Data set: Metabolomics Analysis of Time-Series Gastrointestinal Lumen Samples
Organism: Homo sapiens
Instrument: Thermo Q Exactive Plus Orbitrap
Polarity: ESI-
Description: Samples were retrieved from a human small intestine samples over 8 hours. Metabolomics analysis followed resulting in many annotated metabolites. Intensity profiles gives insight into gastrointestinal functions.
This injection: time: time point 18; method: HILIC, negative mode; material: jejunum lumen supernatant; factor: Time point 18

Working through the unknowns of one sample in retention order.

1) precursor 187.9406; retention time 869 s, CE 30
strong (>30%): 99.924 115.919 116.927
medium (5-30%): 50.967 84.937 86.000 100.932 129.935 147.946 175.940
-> Likely inorganic or metal-containing ion.

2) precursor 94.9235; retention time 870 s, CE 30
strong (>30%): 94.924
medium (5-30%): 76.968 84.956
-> Likely inorganic or metal-containing ion. A better scan would help confirm this.

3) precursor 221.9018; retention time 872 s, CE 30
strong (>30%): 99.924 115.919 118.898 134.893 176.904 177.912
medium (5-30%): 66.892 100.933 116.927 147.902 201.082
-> Likely inorganic or metal-containing ion.

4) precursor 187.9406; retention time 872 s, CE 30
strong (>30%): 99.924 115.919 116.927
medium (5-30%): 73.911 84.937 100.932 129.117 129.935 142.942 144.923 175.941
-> Likely inorganic or metal-containing ion.

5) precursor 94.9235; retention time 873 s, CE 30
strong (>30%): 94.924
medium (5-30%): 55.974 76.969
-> Likely inorganic or metal-containing ion. A better scan would help confirm this.

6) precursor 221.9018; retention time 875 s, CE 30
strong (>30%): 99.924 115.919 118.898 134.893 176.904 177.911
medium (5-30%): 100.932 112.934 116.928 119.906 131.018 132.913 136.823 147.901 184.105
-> Likely inorganic or metal-containing ion.

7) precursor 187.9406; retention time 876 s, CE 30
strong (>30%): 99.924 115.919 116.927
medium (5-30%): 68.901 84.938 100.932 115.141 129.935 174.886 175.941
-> Likely inorganic or metal-containing ion.

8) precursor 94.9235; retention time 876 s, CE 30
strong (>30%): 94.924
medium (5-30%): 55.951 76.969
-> Likely inorganic or metal-containing ion. A better scan would help confirm this.

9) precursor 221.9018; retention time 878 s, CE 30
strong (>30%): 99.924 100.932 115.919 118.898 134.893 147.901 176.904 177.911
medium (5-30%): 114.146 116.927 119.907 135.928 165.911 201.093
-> Likely inorganic or metal-containing ion.

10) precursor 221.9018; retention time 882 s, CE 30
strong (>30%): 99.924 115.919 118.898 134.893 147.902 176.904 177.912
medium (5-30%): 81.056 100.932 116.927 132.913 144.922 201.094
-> Likely inorganic or metal-containing ion.

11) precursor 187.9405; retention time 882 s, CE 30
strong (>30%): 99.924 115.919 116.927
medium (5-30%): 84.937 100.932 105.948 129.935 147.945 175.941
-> Likely inorganic or metal-containing ion.

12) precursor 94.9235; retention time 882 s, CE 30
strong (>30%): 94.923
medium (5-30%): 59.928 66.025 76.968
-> Likely inorganic or metal-containing ion. A better scan would help confirm this.

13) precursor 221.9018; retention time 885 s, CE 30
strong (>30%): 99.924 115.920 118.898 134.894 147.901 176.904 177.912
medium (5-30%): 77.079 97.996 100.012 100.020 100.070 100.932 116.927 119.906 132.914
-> Likely inorganic or metal-containing ion.

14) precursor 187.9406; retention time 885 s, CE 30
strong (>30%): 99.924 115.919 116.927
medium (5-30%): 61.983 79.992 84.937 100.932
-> Likely inorganic or metal-containing ion.

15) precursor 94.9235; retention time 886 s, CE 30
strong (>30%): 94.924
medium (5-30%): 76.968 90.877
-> Likely inorganic or metal-containing ion. A better scan would help confirm this.

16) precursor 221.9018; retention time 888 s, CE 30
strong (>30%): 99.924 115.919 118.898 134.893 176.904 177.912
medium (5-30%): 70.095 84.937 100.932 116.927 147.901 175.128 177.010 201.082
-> Likely inorganic or metal-containing ion.

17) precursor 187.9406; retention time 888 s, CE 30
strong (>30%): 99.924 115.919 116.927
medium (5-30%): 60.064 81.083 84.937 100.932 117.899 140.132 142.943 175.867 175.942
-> Likely inorganic or metal-containing ion.

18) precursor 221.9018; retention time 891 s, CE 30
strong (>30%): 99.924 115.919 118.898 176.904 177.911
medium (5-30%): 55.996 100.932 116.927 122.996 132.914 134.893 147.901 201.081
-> Likely inorganic or metal-containing ion.

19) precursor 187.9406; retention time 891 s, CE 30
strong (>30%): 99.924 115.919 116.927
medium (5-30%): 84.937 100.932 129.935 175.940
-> Likely inorganic or metal-containing ion.
